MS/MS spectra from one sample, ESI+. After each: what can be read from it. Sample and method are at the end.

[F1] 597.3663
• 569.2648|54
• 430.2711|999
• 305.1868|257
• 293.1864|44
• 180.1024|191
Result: C32H53O10+; most likely C32H54O11 as [M+H-H2O]+. No structure assigned. A better scan would help confirm this. CE 20.
Fragment ions: 430.2711: C26H38O5+•

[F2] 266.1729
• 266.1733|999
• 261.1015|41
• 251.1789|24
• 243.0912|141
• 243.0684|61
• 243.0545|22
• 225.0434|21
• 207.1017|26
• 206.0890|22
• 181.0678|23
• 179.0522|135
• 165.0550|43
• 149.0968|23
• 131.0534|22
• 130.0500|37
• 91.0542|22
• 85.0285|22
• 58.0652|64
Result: The ion is C13H25NNaO3+. This ion alone may not settle the call. CE 25.

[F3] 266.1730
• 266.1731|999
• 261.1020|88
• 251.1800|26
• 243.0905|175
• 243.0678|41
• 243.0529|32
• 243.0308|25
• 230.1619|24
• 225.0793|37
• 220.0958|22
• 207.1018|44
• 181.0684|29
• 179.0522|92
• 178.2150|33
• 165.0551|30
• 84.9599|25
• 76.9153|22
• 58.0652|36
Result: The ion is C13H25NNaO3+. This ion alone may not settle the call. CE 25.

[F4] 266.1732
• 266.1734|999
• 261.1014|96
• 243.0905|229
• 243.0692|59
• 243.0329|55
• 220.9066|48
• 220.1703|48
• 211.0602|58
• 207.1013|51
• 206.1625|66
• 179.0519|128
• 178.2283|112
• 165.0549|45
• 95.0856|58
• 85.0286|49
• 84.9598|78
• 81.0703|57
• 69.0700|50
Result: The ion is C13H25NNaO3+. This ion alone may not settle the call. CE 25.

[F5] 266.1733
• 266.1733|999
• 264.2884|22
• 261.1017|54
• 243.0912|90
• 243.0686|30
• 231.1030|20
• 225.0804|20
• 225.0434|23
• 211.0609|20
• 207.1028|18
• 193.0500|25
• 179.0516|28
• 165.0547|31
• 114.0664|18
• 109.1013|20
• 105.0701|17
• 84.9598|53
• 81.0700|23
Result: The ion is C13H25NNaO3+. This ion alone may not settle the call. CE 25.

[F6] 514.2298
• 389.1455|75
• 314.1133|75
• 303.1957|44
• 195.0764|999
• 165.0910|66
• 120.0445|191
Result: No formula scored well. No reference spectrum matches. CE 25.

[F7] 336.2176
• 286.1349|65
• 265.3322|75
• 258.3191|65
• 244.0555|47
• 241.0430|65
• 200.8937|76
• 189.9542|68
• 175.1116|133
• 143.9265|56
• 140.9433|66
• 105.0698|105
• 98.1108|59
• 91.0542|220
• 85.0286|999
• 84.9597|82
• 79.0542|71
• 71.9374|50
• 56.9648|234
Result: Ion formula probably C19H30NO4+. CE 60.
Fragment ions: 79.0542: C6H7+; 85.0286: C4H5O2+; 91.0542: C7H7+; 105.0698: C8H9+; 175.1116: C12H15O+ (C7H15NO3 lost)

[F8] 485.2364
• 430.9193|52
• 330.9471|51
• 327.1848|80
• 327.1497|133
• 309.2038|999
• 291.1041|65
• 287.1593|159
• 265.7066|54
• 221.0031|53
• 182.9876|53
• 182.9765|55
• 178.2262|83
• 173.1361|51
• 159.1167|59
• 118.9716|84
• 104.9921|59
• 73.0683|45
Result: Mass differences fit C6H8O6 to 309.2038. Fragments with one fitting formula: 159.1167 C12H15+. No formula scored well. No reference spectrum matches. CE 40.

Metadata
Organism listed for the study: Homo sapiens
Project: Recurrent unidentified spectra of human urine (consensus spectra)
